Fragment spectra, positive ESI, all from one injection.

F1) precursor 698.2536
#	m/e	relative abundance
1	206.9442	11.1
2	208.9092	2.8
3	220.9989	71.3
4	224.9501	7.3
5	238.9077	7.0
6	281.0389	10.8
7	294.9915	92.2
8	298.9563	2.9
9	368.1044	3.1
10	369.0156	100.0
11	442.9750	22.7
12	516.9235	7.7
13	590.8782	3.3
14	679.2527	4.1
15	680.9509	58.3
Reads as siloxane background ion. This scan alone may not settle the call. Eluted at 23.0 min.

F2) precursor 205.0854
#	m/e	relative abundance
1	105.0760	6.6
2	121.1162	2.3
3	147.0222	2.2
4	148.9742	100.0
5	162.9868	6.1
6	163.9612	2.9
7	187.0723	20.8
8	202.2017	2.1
Best ion formula, uncertain: C12H13O3+. This scan alone may not settle the call. Much of the strong signal is not assigned to this ion. Eluted at 23.1 min.

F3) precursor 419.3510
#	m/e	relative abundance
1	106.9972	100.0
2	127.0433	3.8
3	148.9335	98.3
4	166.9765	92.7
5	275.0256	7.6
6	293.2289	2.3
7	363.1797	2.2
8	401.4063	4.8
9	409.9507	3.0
Best ion formula, uncertain: C27H47O3+. This scan alone may not settle the call. Much of the strong signal is not assigned to this ion. Eluted at 23.3 min.

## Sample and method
Species: Homo sapiens
Instrument: LTQ Velos ETD
Method: LC-MS/MS lipidomics, positive mode
Clinical group: undiagnosed disease patient or relative
Material: cerebrospinal fluid
Title: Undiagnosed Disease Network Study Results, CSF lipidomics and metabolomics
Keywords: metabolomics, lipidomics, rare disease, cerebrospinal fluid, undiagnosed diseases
